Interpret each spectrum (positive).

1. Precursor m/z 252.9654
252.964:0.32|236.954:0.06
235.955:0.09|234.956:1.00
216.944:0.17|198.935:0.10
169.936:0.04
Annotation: Likely inorganic or metal-containing ion. Observed at 3 s.

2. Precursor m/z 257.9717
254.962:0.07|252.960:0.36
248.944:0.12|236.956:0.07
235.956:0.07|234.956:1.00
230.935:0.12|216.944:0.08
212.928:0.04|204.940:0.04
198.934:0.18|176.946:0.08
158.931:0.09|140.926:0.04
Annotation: Likely inorganic or metal-containing ion. Observed at 5 s.

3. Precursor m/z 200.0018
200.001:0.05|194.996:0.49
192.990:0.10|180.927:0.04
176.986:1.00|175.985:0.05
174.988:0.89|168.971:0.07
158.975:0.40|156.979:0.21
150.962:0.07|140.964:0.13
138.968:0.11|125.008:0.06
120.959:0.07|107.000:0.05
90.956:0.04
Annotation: Likely inorganic or metal-containing ion. Observed at 6 s.

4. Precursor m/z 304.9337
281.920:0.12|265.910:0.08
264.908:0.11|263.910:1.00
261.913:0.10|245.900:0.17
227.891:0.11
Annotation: Likely inorganic or metal-containing ion. Observed at 6 s.

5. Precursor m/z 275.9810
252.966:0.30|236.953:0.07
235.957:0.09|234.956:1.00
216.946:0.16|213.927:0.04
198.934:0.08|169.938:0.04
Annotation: Likely inorganic or metal-containing ion. Observed at 8 s.

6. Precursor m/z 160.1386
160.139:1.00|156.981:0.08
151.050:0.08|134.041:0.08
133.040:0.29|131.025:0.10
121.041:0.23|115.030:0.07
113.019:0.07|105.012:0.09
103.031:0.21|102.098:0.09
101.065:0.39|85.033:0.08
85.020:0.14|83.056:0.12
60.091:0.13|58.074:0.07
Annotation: Losses from the precursor: C3H9N to 101.065. Formula: undetermined. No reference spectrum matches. Observed at 17 s.

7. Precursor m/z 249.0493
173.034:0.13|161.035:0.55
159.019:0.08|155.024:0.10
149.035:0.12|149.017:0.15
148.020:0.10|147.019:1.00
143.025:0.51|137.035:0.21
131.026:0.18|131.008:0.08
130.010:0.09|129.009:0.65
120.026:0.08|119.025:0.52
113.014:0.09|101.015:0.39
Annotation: Likely calcium adduct ion: CaC11H14N2Cl+. Observed at 18 s.

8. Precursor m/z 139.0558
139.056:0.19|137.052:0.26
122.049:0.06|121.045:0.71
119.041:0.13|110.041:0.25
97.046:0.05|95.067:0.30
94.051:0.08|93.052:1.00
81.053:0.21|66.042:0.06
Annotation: Losses from the precursor: H2O to 121.045, CO2 to 95.067. Formula: undetermined. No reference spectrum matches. Observed at 21 s.

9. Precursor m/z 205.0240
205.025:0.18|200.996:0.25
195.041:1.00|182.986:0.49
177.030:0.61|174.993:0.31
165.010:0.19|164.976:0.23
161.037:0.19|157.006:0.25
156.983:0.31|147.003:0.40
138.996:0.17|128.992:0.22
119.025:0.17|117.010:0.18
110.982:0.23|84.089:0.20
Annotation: Likely iron adduct ion: FeC6H15NOS+. Observed at 23 s.

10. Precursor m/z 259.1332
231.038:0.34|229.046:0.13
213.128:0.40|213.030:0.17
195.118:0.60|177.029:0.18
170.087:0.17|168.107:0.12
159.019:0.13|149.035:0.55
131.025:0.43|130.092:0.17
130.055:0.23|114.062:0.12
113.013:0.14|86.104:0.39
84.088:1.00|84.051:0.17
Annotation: Losses from the precursor: CH2O2 to 213.128, CH2O2 + H2O to 195.118. Formula: undetermined. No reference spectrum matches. Observed at 30 s.

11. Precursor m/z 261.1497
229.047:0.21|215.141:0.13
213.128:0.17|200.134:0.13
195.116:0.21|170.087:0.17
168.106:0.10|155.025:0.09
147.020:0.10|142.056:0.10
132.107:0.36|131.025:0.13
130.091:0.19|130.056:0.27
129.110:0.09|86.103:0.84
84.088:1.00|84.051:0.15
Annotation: Losses from the precursor: C3H9NO2 to 170.087, C5H7NO3 to 132.107. Formula: undetermined. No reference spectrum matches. Observed at 33 s.

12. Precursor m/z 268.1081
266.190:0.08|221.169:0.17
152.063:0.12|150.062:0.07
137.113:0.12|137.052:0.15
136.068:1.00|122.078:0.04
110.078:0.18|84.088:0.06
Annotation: Tentative composition C10H14N5O4+. A better scan would help confirm this. Some main peaks are unassigned, so the spectrum may be mixed. Observed at 37 s.

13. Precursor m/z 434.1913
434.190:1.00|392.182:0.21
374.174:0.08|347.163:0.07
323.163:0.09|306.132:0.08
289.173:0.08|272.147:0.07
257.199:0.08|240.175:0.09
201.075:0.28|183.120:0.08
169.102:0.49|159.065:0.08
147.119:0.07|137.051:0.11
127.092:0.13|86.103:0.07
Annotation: Ion C17H32N5O4S2+, likely [M+H]+ of C17H31N5O4S2; structure open. A better scan would help confirm this. Observed at 43 s.
Annotated peaks: 147.119 = C11H15+; 159.065 = C7H11O4+; 169.102 = C13H13+; 183.120 = C11H19S+; 201.075 = C13H13S+; 257.199 = C12H25N4O2+; 289.173 = C12H25N4O2S+; 306.132 = C12H24N3O2S2+; 392.182 = C15H30N5O3S2+; 434.190 = C17H32N5O4S2+ (precursor)

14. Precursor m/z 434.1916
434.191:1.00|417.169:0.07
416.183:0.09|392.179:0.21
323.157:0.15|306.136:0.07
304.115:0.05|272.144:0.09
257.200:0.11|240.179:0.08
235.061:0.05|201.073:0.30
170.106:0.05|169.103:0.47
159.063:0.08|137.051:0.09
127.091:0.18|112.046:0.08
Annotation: Ion C17H32N5O4S2+, likely [M+H]+ of C17H31N5O4S2; structure open. A better scan would help confirm this. Observed at 44 s.
Annotated peaks: 169.103 = C13H13+; 201.073 = C13H13S+; 240.179 = C14H26NS+; 257.200 = C12H25N4O2+; 272.144 = C12H22N3O2S+; 392.179 = C15H30N5O3S2+; 416.183 = C17H30N5O3S2+; 417.169 = C17H29N4O4S2+; 434.191 = C17H32N5O4S2+ (precursor)

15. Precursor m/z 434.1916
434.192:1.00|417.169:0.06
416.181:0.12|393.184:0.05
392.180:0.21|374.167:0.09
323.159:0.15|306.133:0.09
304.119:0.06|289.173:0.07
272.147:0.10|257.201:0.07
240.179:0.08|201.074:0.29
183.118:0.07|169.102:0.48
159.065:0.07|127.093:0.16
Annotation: Ion C17H32N5O4S2+, likely [M+H]+ of C17H31N5O4S2; structure open. A better scan would help confirm this. Observed at 48 s.
Annotated peaks: 159.065 = C7H11O4+; 169.102 = C13H13+; 183.118 = C14H15+; 201.074 = C13H13S+; 240.179 = C14H26NS+; 289.173 = C12H25N4O2S+; 304.119 = C12H22N3O2S2+; 306.133 = C12H24N3O2S2+; 323.159 = C12H27N4O2S2+; 374.167 = C15H28N5O2S2+; 392.180 = C15H30N5O3S2+; 416.181 = C17H30N5O3S2+; 417.169 = C17H29N4O4S2+; 434.192 = C17H32N5O4S2+ (precursor)

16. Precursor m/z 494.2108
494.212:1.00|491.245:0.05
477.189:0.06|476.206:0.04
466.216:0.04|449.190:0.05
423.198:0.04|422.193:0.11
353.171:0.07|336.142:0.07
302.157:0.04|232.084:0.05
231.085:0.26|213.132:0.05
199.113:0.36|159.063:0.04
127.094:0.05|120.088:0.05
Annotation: Losses from the precursor: CO to 466.216, CH3NO to 449.190. Formula: undetermined. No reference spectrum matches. Observed at 52 s.

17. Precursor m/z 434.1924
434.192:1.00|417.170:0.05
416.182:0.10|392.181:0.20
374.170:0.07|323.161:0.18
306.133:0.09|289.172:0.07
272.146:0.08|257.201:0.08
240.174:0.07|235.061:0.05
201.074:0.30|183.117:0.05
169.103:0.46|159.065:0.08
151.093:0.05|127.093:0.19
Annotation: Ion C17H32N5O4S2+, likely [M+H]+ of C17H31N5O4S2; structure open. Observed at 56 s.
Annotated peaks: 159.065 = C7H11O4+; 169.103 = C13H13+; 183.117 = C14H15+; 201.074 = C13H13S+; 289.172 = C12H25N4O2S+; 306.133 = C12H24N3O2S2+; 323.161 = C12H27N4O2S2+; 374.170 = C15H28N5O2S2+; 392.181 = C15H30N5O3S2+; 416.182 = C17H30N5O3S2+; 434.192 = C17H32N5O4S2+ (precursor)

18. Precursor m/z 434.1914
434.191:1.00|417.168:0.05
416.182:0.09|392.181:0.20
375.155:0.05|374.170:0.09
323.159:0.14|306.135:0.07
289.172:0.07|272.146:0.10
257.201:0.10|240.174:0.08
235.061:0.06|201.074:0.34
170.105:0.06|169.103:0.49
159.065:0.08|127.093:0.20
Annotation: Ion C17H32N5O4S2+, likely [M+H]+ of C17H31N5O4S2; structure open. A better scan would help confirm this. Observed at 58 s.
Annotated peaks: 159.065 = C7H11O4+; 169.103 = C13H13+; 201.074 = C13H13S+; 289.172 = C12H25N4O2S+; 306.135 = C12H24N3O2S2+; 323.159 = C12H27N4O2S2+; 374.170 = C15H28N5O2S2+; 375.155 = C15H27N4O3S2+; 392.181 = C15H30N5O3S2+; 416.182 = C17H30N5O3S2+; 417.168 = C17H29N4O4S2+; 434.191 = C17H32N5O4S2+ (precursor)

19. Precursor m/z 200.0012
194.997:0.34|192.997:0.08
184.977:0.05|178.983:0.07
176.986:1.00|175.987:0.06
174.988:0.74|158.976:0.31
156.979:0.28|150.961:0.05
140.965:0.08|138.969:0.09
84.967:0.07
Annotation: Likely inorganic or metal-containing ion. Observed at 84 s.

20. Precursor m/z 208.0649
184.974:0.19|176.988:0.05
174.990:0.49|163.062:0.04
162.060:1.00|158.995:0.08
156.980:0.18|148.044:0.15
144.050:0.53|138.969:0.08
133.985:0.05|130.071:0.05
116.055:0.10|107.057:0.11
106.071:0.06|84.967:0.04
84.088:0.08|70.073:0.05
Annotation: Ion C7H14NO4S+, likely [M+H]+ of C7H13NO4S; structure open. Some main peaks are unassigned, so the spectrum may be mixed. Observed at 88 s.

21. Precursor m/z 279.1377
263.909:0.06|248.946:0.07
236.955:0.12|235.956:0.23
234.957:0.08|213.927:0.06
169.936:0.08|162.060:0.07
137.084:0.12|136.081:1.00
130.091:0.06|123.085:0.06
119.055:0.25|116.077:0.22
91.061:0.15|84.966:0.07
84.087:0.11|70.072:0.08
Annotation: Tentative composition C14H19N2O4+. A better scan would help confirm this. Some main peaks are unassigned, so the spectrum may be mixed. Observed at 89 s.

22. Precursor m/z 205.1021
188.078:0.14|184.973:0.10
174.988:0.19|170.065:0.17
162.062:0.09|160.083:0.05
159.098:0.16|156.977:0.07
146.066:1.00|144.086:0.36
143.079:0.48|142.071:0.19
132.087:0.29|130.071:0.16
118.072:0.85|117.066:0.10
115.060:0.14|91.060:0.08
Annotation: Losses from the precursor: H2O + NH3 to 170.065, CH2O2 to 159.098. Small ions: 117.066 C4H9N2O2+. Formula: undetermined. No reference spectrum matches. Observed at 91 s.

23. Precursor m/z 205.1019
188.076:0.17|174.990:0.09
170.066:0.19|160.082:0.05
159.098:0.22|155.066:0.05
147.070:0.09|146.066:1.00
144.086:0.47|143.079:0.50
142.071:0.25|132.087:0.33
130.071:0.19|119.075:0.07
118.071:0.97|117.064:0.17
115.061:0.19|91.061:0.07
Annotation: Losses from the precursor: NH3 to 188.076, H2O + NH3 to 170.066. Formula: undetermined. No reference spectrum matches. Observed at 93 s.

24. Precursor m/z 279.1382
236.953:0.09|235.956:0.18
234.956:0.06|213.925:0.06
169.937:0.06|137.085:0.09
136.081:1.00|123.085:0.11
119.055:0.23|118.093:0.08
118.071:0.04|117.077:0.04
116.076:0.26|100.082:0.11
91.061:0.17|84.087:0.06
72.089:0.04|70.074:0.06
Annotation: Tentative composition C14H19N2O4+. A better scan would help confirm this. Some main peaks are unassigned, so the spectrum may be mixed. Observed at 94 s.

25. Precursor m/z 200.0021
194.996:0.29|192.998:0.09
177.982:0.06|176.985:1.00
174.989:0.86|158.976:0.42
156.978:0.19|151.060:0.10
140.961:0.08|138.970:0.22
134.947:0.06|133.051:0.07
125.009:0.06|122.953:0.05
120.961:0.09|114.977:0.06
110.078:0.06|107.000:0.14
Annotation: Likely inorganic or metal-containing ion. Observed at 95 s.

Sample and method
Source: Mus musculus
Mass spectrometer: impact
Study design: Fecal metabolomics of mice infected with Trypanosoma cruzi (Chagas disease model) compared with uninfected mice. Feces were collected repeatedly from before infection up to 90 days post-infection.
This injection: time: day 24 post-infection; latitude and longitude as deposited: 32.84 N, 117.26 W; infection phase: post; material: feces; extract: 50% methanol; method: LC-MS C18 positive ESI, maXis Impact; health: Chagas disease (infected); treatment: Trypanosoma cruzi infection (CL+Luc)
